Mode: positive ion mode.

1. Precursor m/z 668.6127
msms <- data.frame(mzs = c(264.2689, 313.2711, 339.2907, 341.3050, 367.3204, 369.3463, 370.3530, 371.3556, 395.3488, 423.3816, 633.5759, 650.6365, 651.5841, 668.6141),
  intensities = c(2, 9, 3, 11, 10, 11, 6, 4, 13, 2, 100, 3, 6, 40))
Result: Tentative composition C41H82NO5+. This scan alone may not settle the call. Retention time: 8.9 min.

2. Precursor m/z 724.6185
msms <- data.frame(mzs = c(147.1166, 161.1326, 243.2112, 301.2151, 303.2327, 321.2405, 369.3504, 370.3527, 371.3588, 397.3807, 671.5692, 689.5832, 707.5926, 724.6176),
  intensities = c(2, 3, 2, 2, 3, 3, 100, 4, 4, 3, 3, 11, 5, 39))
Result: Tentatively the lipid CE 20:3;O2 (C47H78O4, [M+NH4]+). (p = 0.58). Retention time: 9.0 min.
Peaks:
m/z 724.6176 precursor
m/z 707.5926 C47H79O4+ loss of NH3
m/z 689.5832 C47H77O3+ loss of H2O + NH3
m/z 369.3504 C27H45+

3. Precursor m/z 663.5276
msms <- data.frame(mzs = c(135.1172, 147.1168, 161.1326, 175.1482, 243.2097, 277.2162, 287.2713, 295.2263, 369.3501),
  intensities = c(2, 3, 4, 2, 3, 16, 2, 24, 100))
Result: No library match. Ranked ion formulas (unconfirmed): C39H71N2O6+, score 0.14. Retention time: 9.4 min.

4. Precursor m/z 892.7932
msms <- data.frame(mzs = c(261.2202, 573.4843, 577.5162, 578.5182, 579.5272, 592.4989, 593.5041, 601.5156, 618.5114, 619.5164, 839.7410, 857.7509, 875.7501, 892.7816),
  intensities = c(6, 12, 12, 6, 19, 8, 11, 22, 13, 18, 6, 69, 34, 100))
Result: The ion is C55H106NO7+. Retention time: 9.6 min.

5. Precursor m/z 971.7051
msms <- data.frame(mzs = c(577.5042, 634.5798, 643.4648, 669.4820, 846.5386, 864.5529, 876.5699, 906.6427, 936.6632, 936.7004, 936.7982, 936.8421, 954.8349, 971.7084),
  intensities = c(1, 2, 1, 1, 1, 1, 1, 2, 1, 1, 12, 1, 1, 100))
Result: The ion is C63H96NaO6+. This ion alone may not settle the call. Retention time: 9.8 min.

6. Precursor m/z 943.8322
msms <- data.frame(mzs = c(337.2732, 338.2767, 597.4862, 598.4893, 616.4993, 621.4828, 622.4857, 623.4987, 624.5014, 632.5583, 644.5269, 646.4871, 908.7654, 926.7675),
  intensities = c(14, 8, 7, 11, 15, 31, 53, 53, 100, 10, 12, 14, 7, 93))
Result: Tentative composition C59H111N2O6+. This ion alone may not settle the call. Retention time: 9.8 min.

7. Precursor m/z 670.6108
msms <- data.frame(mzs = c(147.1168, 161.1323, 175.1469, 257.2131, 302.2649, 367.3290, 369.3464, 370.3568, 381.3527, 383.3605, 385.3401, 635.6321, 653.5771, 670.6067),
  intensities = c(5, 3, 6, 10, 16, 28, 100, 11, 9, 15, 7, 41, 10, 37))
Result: Tentative composition C44H80NO3+. Much of the strong signal is not assigned to this ion. Retention time: 9.9 min.

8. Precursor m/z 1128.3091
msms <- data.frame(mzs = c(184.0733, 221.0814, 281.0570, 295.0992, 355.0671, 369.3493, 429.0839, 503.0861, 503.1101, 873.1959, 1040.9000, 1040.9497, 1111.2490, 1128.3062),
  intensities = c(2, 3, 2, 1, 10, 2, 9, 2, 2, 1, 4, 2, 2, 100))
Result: Reads as siloxane background ion. This scan alone may not settle the call. (p = 0.93). Retention time: 10.2 min.

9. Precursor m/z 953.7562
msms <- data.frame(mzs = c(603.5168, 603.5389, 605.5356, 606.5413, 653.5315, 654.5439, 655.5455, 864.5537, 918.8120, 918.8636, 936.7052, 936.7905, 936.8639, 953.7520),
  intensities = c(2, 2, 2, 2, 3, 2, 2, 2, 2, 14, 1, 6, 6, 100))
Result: Tentative composition C63H101O6+. Retention time: 10.4 min.

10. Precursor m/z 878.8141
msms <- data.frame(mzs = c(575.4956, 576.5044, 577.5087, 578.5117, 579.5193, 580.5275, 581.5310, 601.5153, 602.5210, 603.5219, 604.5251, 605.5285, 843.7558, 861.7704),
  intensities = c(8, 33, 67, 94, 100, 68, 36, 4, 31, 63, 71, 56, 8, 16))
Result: Tentative composition C55H108NO6+. The call may need more than this one scan. (p = 0.66). Retention time: 10.5 min.
Peaks:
m/z 580.5275 C36H70NO4+
m/z 578.5117 C36H68NO4+
m/z 577.5087 C36H67NO4+•

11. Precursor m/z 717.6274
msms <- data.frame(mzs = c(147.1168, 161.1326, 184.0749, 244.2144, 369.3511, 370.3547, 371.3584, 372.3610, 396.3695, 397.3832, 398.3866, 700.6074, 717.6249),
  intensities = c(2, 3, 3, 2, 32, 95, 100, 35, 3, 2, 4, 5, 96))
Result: Tentative composition C48H81N2O2+. This ion alone may not settle the call. (p = 0.53). Retention time: 10.6 min.
Peaks:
m/z 717.6249 precursor
m/z 700.6074 C48H78NO2+ loss of NH3
m/z 369.3511 C27H45+

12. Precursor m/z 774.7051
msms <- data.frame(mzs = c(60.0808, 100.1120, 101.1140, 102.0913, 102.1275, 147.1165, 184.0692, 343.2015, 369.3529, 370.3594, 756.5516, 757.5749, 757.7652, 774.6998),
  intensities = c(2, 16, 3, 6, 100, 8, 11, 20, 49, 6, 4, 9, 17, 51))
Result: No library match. No formula scored well. Fragments with one fitting formula: 147.1165 C11H15+, 102.1275 C6H16N+, 100.1120 C6H14N+. Retention time: 10.6 min.

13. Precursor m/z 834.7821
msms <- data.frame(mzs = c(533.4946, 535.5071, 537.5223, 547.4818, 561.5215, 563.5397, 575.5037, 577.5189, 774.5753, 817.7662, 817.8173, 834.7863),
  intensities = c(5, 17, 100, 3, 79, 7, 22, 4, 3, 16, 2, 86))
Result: Likely formula C53H100O5 ([M+NH4]+, ion C53H104NO5+). This scan alone may not settle the call. (p = 0.86). Retention time: 10.8 min.
Peaks:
m/z 834.7863 precursor
m/z 817.7662 C53H101O5+ loss of NH3
m/z 577.5189 C37H69O4+
m/z 563.5397 C37H71O3+
m/z 561.5215 C37H69O3+
m/z 537.5223 C35H69O3+
m/z 535.5071 C35H67O3+
m/z 533.4946 C35H65O3+

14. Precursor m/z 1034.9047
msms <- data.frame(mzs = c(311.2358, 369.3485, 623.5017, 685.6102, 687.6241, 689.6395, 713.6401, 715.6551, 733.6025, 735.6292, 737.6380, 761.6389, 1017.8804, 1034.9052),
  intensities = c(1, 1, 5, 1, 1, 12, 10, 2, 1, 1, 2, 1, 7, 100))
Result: Tentative composition C67H120NO6+. Retention time: 11.2 min.
Peaks:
m/z 1034.9052 precursor
m/z 1017.8804 C67H117O6+ loss of NH3
m/z 761.6389 C51H85O4+
m/z 735.6292 C49H83O4+
m/z 715.6551 C47H87O4+
m/z 713.6401 C47H85O4+
m/z 689.6395 C45H85O4+
m/z 687.6241 C45H83O4+
m/z 685.6102 C45H81O4+
m/z 623.5017 C41H67O4+
m/z 369.3485 C27H45+
m/z 311.2358 C22H31O+

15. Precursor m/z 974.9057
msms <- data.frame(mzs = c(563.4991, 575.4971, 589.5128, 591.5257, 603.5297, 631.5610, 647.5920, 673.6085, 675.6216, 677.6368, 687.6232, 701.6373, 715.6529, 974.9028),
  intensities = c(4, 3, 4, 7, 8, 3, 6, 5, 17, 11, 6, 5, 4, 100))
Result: The ion is C62H120NO6+. Class: Glycerolipids. (p = 1.00). Retention time: 11.5 min.
Peaks:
m/z 974.9028 precursor
m/z 715.6529 C46H85NO4+•
m/z 687.6232 C45H83O4+
m/z 673.6085 C44H81O4+
m/z 647.5920 C42H79O4+
m/z 631.5610 C41H75O4+
m/z 603.5297 C39H71O4+
m/z 591.5257 C37H69NO4+•
m/z 563.4991 C36H67O4+

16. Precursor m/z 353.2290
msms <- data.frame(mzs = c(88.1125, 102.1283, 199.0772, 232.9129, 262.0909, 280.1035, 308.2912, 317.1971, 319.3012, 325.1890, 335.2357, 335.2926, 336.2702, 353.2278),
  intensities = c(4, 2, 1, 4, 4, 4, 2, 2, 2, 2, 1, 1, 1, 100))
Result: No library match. No formula scored well. Fragments with one fitting formula: 102.1283 C6H16N+, 88.1125 C5H14N+. Retention time: 11.8 min.

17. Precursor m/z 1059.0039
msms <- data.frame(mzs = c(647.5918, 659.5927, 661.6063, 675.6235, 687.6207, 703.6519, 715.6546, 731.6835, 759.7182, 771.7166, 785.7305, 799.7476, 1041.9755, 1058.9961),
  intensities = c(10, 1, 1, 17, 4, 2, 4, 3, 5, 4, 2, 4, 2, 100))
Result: Tentative composition C68H132NO6+. (p = 0.52). Retention time: 12.3 min.
Peaks:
m/z 1058.9961 precursor
m/z 1041.9755 C68H129O6+ loss of NH3
m/z 799.7476 C53H99O4+
m/z 785.7305 C51H95NO4+•
m/z 771.7166 C51H95O4+
m/z 759.7182 C50H95O4+
m/z 731.6835 C47H89NO4+•
m/z 715.6546 C47H87O4+
m/z 703.6519 C45H85NO4+•
m/z 687.6207 C44H81NO4+•
m/z 675.6235 C44H83O4+
m/z 659.5927 C43H79O4+

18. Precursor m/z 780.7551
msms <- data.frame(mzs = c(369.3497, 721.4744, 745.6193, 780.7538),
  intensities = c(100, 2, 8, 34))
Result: Probably CE 26:1, C53H94O2, as [M+NH4]+. (p = 0.76). Retention time: 12.6 min.
Peaks:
m/z 780.7538 precursor
m/z 369.3497 C27H45+

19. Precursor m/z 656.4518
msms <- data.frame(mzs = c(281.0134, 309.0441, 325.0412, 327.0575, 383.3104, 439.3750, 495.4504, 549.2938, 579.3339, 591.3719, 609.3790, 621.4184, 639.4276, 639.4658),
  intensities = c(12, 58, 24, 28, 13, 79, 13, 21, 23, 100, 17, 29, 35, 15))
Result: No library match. No formula scored well. Precursor loses NH3 to 639.4276, H2O + NH3 to 621.4184. Retention time: 13.7 min.

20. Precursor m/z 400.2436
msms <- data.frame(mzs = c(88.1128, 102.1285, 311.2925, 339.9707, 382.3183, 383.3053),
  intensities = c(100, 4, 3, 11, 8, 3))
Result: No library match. Ranked ion formulas (unconfirmed): C17H39NO7P+, score 0.23. Fragments with one fitting formula: 88.1128 C5H14N+. Retention time: 14.2 min.

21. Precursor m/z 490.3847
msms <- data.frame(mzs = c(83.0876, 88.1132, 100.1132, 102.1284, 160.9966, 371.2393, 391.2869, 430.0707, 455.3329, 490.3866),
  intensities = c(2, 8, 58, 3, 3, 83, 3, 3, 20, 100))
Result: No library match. No formula scored well. Fragments with one fitting formula: 100.1132 C6H14N+, 88.1132 C5H14N+. Retention time: 15.4 min.

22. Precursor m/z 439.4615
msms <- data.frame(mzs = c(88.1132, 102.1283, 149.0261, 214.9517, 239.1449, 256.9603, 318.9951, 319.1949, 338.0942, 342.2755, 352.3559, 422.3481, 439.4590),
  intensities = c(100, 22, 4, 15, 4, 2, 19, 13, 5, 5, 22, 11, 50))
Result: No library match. Ranked ion formulas (unconfirmed): C28H59N2O+, score 0.37. Fragments with one fitting formula: 102.1283 C6H16N+, 88.1132 C5H14N+. Retention time: 16.2 min.

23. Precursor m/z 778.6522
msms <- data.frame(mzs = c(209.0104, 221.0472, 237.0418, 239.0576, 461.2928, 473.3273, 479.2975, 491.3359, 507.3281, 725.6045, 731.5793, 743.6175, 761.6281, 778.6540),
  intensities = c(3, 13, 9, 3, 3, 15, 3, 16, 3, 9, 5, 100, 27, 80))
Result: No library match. No formula scored well. Precursor loses NH3 to 761.6281, H2O + NH3 to 743.6175. Retention time: 17.3 min.

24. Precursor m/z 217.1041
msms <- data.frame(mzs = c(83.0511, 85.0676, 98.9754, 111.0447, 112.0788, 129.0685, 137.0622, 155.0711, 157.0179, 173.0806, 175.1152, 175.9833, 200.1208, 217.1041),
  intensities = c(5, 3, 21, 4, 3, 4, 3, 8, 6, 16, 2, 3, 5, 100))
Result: Tentative composition C9H14N4NaO+. Retention time: 17.9 min.

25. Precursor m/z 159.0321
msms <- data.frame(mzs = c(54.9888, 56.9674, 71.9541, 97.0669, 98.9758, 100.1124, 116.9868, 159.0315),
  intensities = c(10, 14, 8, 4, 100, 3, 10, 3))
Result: Reads as inorganic or metal-containing ion. (p = 0.80). Retention time: 18.0 min.

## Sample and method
Source: Rattus norvegicus
This injection: feeding state: Fast; genotype: low capacity runner; material: plasma; method: reversed phase LC-QTOF; time: 52 weeks of diet; treatment: caloric restriction 40%
Title: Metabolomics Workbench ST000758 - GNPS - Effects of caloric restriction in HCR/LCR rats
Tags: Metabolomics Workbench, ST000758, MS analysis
